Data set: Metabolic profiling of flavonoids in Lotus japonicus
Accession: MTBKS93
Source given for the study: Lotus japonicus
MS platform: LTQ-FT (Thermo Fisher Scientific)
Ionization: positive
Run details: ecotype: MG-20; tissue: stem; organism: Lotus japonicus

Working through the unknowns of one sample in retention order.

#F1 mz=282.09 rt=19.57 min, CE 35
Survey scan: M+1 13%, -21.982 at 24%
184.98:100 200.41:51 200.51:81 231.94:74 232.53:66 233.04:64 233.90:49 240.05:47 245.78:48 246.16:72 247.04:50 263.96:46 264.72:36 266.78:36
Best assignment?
Ion formula C11H17NNaO6+; adduct and structure open. Another ion of the same compound would help confirm this.

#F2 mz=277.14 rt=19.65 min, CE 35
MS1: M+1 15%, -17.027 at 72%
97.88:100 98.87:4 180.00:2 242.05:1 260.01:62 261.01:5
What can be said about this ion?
Ion formula C11H21N2O6+; adduct and structure open. This scan alone may not settle the call.

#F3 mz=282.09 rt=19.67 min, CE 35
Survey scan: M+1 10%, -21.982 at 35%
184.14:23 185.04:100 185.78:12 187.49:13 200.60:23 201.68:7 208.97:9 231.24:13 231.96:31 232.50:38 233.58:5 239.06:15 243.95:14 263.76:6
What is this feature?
Ion formula C11H17NNaO6+; adduct and structure open. Another ion of the same compound would help confirm this.

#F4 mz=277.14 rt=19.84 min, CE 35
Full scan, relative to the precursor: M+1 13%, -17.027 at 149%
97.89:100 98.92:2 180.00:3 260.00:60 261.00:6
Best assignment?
Ion formula C11H21N2O6+; adduct and structure open. This scan alone may not settle the call.

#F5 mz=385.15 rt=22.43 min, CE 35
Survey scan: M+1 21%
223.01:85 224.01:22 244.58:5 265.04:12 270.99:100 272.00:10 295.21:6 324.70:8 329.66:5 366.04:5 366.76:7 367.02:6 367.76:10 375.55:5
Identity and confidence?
Tentative composition C16H26NaO9+. The call may need more than this one scan.

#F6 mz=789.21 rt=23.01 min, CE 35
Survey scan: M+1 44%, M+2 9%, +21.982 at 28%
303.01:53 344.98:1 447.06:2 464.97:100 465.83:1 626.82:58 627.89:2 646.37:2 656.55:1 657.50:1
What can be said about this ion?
Tentative composition C33H41O22+. This scan alone may not settle the call.

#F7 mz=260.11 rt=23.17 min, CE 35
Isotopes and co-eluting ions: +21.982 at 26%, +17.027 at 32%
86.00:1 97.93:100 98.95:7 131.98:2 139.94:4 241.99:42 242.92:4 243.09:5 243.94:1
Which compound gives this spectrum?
Tentative composition C11H18NO6+. The call may need more than this one scan.

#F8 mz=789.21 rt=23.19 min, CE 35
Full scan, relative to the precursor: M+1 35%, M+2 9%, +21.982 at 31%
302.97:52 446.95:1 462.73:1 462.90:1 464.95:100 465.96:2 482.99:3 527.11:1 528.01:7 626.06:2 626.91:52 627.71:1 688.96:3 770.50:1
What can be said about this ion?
Tentative composition C33H41O22+. This scan alone may not settle the call.

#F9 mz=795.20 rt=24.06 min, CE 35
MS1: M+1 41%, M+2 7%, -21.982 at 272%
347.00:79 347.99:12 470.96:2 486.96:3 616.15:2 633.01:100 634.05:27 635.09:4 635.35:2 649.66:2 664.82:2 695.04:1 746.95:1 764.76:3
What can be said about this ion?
Ion formula C33H40NaO21+; adduct and structure open. Another ion of the same compound would help confirm this.

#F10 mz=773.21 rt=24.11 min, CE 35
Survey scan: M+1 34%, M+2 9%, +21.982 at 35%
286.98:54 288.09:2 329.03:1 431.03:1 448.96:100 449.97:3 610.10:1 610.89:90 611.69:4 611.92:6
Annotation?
Ion formula C33H41O21+; adduct and structure open. This scan alone may not settle the call.

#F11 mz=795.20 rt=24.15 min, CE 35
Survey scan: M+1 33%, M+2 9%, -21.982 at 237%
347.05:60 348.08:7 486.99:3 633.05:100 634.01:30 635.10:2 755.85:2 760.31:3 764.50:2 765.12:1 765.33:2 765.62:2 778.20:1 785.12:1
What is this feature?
Ion formula C33H40NaO21+; adduct and structure open. Another ion of the same compound would help confirm this.

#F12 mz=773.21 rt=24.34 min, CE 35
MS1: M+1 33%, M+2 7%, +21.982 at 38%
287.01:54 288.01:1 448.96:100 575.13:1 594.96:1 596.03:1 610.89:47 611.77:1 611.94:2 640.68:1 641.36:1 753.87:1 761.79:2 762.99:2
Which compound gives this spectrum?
Ion formula C33H41O21+; adduct and structure open. This scan alone may not settle the call.

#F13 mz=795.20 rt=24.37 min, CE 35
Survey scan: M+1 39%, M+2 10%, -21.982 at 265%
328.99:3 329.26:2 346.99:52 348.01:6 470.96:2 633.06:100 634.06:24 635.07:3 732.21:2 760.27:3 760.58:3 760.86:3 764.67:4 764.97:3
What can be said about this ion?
Ion formula C33H40NaO21+; adduct and structure open. Another ion of the same compound would help confirm this.

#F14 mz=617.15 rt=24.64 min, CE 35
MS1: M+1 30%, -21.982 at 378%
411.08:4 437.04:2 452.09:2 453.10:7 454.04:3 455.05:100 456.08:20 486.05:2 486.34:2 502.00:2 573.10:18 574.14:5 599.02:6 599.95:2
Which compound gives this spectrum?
Tentative composition C27H30NaO15+. The call may need more than this one scan.

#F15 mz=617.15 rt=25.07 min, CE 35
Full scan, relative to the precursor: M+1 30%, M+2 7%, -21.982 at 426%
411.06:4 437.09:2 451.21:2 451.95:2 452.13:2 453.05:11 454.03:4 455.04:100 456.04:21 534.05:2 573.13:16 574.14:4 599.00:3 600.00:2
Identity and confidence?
Tentative composition C27H30NaO15+. The call may need more than this one scan.

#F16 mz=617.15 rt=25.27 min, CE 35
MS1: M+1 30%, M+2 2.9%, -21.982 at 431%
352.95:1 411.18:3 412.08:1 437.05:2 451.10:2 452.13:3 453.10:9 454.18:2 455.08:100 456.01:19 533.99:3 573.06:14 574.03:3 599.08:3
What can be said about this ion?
Tentative composition C27H30NaO15+. The call may need more than this one scan.

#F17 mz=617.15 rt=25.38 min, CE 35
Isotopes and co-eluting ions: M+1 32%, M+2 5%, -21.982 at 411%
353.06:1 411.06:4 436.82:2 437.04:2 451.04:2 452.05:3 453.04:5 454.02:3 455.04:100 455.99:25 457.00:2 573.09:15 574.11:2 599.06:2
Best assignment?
Tentative composition C27H30NaO15+. The call may need more than this one scan.

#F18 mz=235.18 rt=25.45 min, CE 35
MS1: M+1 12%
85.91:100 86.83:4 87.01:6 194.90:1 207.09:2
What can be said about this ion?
Tentative composition C14H23N2O+. The call may need more than this one scan.

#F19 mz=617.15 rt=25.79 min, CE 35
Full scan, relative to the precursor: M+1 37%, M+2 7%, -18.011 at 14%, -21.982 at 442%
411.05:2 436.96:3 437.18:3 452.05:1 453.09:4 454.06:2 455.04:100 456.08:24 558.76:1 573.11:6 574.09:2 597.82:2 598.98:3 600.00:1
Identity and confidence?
Tentative composition C27H30NaO15+. The call may need more than this one scan.

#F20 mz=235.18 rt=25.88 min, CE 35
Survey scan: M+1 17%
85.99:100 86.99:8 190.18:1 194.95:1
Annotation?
Tentative composition C14H23N2O+. The call may need more than this one scan.

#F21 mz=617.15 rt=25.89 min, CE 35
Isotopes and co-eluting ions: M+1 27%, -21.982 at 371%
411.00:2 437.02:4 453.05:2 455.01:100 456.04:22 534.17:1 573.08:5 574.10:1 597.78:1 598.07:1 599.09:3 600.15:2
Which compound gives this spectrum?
Tentative composition C27H30NaO15+. The call may need more than this one scan.
Chance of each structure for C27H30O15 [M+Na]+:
kaempferol-3-O-rutinoside, CC1OC(OCC2OC(Oc3c(-c4ccc(O)cc4)oc4cc(O)cc(O)c4c3=O)C(O)C(O)C2O)C(O)C(O)C1O: 0.52
Datiscetin-3-O-rutinoside, CC1OC(OCC2OC(Oc3c(-c4ccccc4O)oc4cc(O)cc(O)c4c3=O)C(O)C(O)C2O)C(O)C(O)C1O: 0.03
Kaempferol-7-O-neohesperidoside, CC1OC(OC2C(Oc3c(-c4ccc(O)cc4)oc4cc(O)cc(O)c4c3=O)OC(CO)C(O)C2O)C(O)C(O)C1O: 0.03
other: 0.42

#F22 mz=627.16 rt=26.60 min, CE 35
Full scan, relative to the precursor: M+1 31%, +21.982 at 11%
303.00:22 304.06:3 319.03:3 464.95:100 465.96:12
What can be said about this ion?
Tentative composition C27H31O17+. The call may need more than this one scan.

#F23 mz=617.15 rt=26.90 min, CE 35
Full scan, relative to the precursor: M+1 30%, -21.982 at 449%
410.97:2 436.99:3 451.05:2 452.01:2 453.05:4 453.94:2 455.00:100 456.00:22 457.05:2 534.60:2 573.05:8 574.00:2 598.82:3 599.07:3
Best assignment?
Tentative composition C27H30NaO15+. The call may need more than this one scan.

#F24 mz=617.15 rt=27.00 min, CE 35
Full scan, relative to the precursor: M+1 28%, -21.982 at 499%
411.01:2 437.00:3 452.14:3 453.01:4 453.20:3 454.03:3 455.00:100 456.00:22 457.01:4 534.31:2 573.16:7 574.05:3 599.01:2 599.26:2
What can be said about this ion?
Tentative composition C27H30NaO15+. The call may need more than this one scan.

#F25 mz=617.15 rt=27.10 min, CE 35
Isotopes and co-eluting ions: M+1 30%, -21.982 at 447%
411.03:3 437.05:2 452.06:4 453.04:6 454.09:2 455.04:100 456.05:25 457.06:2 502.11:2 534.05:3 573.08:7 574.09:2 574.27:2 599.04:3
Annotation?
[M+Na]+ of C27H30O15; a weak lead is kaempferol-3-O-rutinoside, CC1OC(OCC2OC(Oc3c(-c4ccc(O)cc4)oc4cc(O)cc(O)c4c3=O)C(O)C(O)C2O)C(O)C(O)C1O or something close to it. The call may need more than this one scan.
Chance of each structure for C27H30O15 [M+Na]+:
kaempferol-3-O-rutinoside, CC1OC(OCC2OC(Oc3c(-c4ccc(O)cc4)oc4cc(O)cc(O)c4c3=O)C(O)C(O)C2O)C(O)C(O)C1O: 0.46
Datiscetin-3-O-rutinoside, CC1OC(OCC2OC(Oc3c(-c4ccccc4O)oc4cc(O)cc(O)c4c3=O)C(O)C(O)C2O)C(O)C(O)C1O: 0.03
other: 0.51

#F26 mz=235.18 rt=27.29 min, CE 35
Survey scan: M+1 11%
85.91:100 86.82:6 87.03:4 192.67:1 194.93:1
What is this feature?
Tentative composition C14H23N2O+. The call may need more than this one scan.

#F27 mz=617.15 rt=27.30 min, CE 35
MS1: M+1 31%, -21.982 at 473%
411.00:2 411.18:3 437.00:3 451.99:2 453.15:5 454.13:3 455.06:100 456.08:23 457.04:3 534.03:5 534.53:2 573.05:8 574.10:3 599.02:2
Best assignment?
[M+Na]+ of C27H30O15; a weak lead is kaempferol-3-O-rutinoside, CC1OC(OCC2OC(Oc3c(-c4ccc(O)cc4)oc4cc(O)cc(O)c4c3=O)C(O)C(O)C2O)C(O)C(O)C1O or something close to it. The call may need more than this one scan.
Chance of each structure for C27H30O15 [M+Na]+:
kaempferol-3-O-rutinoside, CC1OC(OCC2OC(Oc3c(-c4ccc(O)cc4)oc4cc(O)cc(O)c4c3=O)C(O)C(O)C2O)C(O)C(O)C1O: 0.46
Datiscetin-3-O-rutinoside, CC1OC(OCC2OC(Oc3c(-c4ccccc4O)oc4cc(O)cc(O)c4c3=O)C(O)C(O)C2O)C(O)C(O)C1O: 0.03
other: 0.51

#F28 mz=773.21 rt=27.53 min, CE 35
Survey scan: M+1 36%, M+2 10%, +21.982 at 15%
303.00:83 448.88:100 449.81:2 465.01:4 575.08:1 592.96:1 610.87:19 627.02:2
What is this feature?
Ion formula C33H41O21+; adduct and structure open. This scan alone may not settle the call.

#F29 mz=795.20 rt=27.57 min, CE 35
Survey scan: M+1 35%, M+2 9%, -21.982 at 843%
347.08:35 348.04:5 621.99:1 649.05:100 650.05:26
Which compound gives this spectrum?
Ion formula C33H40NaO21+; adduct and structure open. Another ion of the same compound would help confirm this.
